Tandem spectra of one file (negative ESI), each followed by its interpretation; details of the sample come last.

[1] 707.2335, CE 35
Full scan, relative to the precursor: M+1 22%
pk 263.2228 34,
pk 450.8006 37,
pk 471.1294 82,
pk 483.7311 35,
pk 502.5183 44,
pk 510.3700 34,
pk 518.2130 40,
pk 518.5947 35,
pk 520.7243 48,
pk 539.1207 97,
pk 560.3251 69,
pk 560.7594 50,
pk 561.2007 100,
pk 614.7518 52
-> Tentative formulas, best first: C29H43N2O16S-, score 0.13. RT = 4345 s

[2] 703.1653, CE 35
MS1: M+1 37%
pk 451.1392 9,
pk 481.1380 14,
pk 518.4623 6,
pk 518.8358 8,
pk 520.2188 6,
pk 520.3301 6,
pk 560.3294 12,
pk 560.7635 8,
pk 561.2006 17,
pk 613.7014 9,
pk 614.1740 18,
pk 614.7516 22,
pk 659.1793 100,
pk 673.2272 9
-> Tentative formulas, best first: C28H35N2O17S-, score 0.15. RT = 3883 s

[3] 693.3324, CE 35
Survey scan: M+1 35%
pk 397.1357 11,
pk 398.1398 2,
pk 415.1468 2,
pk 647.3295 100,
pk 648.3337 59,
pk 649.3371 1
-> Best ion formula, uncertain: C32H53O16-. RT = 3904 s.
Peaks:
  397.1357 C15H25O12-
  647.3295 C31H51O14- loss of CH2O2
  648.3337 C31H52O14-•

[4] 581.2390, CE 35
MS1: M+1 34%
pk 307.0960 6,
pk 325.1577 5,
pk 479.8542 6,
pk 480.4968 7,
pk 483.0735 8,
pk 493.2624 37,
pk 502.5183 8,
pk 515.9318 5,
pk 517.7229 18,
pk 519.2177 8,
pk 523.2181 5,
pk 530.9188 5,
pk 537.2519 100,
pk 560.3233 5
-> Best ion formula, uncertain: C32H37O10-. RT = 4253 s.
Peaks:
  537.2519 C31H37O8- loss of CO2

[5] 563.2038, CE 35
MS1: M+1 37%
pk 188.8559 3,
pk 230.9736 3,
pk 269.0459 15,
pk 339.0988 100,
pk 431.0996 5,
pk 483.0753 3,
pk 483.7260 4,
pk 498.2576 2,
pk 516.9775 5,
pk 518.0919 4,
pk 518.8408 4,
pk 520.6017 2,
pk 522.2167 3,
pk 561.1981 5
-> Tentative formulas, best first: C28H36O10P-, score 0.22. RT = 3723 s

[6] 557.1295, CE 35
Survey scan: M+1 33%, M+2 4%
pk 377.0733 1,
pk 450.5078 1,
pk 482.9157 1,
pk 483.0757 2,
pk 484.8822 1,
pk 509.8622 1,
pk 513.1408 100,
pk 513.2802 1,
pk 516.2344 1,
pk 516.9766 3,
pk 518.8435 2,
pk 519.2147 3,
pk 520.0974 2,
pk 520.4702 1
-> Tentative formulas, best first: C27H25O13-, score 0.83. Top candidate: [M-H]- of C27H26O13. Precursor loses CO2 to 513.1408. RT = 3756 s

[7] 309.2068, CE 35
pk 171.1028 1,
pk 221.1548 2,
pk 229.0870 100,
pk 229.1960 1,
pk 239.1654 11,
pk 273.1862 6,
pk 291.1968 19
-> Best ion formula, uncertain: C18H29O4-. Much of the strong signal is not assigned to this ion. The spectrum may be mixed. RT = 3956 s

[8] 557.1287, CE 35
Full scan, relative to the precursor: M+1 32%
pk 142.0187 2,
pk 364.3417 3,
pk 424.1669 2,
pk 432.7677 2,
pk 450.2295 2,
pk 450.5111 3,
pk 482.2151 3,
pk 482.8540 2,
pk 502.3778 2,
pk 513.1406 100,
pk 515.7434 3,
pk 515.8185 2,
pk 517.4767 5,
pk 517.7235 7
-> Tentative formulas, best first: C27H25O13-, score 0.55. Top candidate: [M-H]- of C27H26O13. Precursor loses CO2 to 513.1406. RT = 4058 s

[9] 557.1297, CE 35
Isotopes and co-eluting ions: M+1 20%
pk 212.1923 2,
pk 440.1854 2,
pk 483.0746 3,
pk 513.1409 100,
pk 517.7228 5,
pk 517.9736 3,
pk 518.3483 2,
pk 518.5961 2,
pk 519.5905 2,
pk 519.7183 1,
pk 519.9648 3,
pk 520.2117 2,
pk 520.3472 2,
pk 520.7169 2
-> Tentative formulas, best first: C27H25O13-, score 0.47. Precursor loses CO2 to 513.1409. RT = 3937 s

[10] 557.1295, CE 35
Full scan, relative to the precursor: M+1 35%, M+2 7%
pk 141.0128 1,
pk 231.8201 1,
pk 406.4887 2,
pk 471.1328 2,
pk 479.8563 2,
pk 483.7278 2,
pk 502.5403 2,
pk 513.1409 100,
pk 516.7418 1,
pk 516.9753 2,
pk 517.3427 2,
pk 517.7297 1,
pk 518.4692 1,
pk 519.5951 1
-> Tentative formulas, best first: C27H25O13-, score 0.82. Top candidate: [M-H]- of C27H26O13. Precursor loses CO2 to 513.1409. RT = 3698 s

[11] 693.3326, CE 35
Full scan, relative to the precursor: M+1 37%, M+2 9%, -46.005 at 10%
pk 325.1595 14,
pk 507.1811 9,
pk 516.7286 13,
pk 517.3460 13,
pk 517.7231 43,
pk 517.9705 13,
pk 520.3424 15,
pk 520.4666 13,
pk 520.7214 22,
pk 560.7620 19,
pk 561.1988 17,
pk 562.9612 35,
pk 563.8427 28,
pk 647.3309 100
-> Best ion formula, uncertain: C32H53O16-. Much of the strong signal is not assigned to this ion. RT = 3974 s

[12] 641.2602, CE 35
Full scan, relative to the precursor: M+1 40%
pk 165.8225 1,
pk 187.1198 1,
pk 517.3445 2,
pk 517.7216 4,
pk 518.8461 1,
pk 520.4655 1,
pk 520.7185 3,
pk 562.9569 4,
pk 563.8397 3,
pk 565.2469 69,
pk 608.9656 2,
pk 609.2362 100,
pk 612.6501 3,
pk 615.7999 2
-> Tentative formulas, best first: C34H41O12-, score 0.74. Top candidate: [M-H]- of C34H42O12. Under C34H41O12-: peaks explained: 609.2362 C33H37O11-, 565.2469 C32H37O9-. Precursor loses CH4O to 609.2362. RT = 3919 s

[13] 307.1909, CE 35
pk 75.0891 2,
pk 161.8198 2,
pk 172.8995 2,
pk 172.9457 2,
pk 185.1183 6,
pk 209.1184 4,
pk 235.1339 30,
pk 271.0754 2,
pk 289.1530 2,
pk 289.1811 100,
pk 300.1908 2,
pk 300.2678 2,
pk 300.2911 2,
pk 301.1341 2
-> Best ion formula, uncertain: C18H27O4-. This scan alone may not settle the call. RT = 4242 s.
Peaks:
  185.1183 C10H17O3- loss of C8H10O
  235.1339 C14H19O3- loss of C4H8O
  289.1811 C18H25O3- loss of H2O

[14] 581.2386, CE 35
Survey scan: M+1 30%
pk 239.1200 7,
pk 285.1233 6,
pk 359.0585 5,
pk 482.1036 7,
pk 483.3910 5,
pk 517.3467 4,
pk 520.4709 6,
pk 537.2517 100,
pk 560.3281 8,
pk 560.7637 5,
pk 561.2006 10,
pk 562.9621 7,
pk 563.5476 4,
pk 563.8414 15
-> Tentative formulas, best first: C31H35F2N4O3S-, score 0.09. RT = 4103 s

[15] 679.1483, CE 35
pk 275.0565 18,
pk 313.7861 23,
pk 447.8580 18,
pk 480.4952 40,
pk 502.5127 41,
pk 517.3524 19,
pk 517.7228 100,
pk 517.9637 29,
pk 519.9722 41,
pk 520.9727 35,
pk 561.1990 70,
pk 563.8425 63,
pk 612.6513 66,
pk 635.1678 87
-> Likely inorganic or metal-containing ion. RT = 4117 s

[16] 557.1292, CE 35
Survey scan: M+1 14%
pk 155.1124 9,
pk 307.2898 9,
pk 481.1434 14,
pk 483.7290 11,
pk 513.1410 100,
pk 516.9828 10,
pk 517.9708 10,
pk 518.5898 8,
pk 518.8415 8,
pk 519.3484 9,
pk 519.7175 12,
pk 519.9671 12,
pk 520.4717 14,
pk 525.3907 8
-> Tentative formulas, best first: C27H25O13-, score 0.31. Precursor loses CO2 to 513.1410. RT = 4348 s

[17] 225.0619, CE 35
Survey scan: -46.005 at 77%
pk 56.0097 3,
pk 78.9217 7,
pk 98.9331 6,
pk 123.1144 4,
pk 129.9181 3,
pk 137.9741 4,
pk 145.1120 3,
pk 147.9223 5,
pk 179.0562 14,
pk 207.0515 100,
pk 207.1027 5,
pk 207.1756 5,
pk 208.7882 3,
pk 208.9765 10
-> Best ion formula, uncertain: C7H13O8-. RT = 4282 s.
Peaks:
  179.0562 C6H11O6- loss of CH2O2
  207.0515 C7H11O7- loss of H2O

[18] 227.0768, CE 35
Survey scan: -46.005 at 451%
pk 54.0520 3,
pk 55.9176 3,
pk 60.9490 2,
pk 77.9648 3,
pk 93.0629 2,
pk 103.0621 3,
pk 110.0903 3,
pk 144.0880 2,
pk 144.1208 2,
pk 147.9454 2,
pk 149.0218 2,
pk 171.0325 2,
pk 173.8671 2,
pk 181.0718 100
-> Best ion formula, uncertain: C7H15O8-. RT = 4150 s.
Peaks:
  181.0718 C6H13O6- loss of CH2O2

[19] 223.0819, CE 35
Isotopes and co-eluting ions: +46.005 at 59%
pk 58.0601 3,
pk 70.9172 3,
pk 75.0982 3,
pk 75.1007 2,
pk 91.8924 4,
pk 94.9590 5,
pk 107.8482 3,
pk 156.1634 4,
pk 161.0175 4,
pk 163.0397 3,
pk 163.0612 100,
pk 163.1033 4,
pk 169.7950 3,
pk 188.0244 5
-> Best ion formula, uncertain: C8H15O7-. RT = 3893 s.
Peaks:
  163.0612 C6H11O5- loss of C2H4O2

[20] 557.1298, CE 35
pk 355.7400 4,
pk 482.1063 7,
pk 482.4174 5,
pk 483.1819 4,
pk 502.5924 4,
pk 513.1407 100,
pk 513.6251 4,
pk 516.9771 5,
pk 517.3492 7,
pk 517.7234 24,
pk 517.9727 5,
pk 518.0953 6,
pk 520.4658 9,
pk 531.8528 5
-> Tentative formulas, best first: C27H25O13-, score 0.10. Precursor loses CO2 to 513.1407. RT = 4161 s

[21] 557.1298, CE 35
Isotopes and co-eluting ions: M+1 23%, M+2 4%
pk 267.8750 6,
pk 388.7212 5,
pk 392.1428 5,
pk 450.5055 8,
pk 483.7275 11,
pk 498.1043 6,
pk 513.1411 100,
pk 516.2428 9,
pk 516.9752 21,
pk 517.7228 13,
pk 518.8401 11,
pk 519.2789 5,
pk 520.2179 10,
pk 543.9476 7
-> Tentative formulas, best first: C27H25O13-, score 0.10. Precursor loses CO2 to 513.1411. RT = 3870 s

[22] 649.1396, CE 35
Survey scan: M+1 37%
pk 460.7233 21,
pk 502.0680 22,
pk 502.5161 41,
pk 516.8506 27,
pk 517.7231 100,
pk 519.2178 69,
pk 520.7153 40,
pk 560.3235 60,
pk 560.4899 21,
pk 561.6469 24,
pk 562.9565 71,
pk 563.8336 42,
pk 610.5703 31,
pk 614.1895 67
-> Likely inorganic or metal-containing ion. RT = 4256 s

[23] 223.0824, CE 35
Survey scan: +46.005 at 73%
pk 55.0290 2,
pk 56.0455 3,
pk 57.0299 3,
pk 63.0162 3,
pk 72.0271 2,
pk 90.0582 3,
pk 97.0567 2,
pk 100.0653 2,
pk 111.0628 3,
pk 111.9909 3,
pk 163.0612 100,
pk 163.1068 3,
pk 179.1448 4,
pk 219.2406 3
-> Best ion formula, uncertain: C8H15O7-. RT = 4073 s.
Peaks:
  163.0612 C6H11O5- loss of C2H4O2

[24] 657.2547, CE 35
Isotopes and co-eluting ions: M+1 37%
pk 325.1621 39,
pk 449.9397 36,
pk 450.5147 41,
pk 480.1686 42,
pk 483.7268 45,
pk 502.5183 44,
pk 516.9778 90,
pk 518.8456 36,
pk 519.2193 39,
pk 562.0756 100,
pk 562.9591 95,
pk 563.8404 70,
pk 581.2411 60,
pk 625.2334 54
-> Best ion formula, uncertain: C34H41O13-. Much of the strong signal is not assigned to this ion. RT = 3741 s

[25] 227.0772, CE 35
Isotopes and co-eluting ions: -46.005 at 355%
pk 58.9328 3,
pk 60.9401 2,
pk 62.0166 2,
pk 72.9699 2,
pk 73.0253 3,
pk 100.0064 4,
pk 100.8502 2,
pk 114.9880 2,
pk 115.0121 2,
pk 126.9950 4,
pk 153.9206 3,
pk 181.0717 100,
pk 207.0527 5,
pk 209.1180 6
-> Best ion formula, uncertain: C7H15O8-. RT = 3855 s.
Peaks:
  181.0717 C6H13O6- loss of CH2O2

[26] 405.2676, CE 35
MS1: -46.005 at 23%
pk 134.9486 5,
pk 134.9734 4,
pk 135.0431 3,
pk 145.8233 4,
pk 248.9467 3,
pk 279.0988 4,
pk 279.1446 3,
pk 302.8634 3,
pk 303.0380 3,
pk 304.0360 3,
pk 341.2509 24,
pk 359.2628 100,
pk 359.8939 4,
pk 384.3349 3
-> Best ion formula, uncertain: C21H41O5S-. RT = 4458 s.
Peaks:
  341.2509 C20H37O2S- loss of CH2O2 + H2O
  359.2628 C20H39O3S- loss of CH2O2

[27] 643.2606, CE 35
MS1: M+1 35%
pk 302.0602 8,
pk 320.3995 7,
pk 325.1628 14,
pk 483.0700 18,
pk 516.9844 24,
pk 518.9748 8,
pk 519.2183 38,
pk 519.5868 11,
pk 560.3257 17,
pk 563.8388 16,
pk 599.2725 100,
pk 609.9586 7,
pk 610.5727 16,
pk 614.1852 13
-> Best ion formula, uncertain: C30H43O15-. Much of the strong signal is not assigned to this ion. RT = 3760 s

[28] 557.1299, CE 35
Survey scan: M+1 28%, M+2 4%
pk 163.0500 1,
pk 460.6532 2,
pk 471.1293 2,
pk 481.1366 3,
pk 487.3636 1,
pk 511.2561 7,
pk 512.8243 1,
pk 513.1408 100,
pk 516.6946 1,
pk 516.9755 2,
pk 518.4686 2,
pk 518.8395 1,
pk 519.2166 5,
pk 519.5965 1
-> Tentative formulas, best first: C27H25O13-, score 0.73. Top candidate: [M-H]- of C27H26O13. Precursor loses CO2 to 513.1408. RT = 3811 s

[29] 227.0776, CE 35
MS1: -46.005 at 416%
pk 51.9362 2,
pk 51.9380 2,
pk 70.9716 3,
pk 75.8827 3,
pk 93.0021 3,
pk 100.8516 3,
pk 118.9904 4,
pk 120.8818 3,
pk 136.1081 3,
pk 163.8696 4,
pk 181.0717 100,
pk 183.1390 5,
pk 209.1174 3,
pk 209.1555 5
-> Best ion formula, uncertain: C7H15O8-. Another ion of the same compound would help confirm this. RT = 4043 s.
Peaks:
  181.0717 C6H13O6- loss of CH2O2

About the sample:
Listed for the study as a whole: Petroselinum crispum, blank sample
Instrument: LTQ-FT (Thermo Fisher Scientific)
Run details: tissue: shoot; treatment: cultivation shelf grown; cultivar: Paramount; organism: Petroselinum crispum
Study: LC-MS analysis of parsley
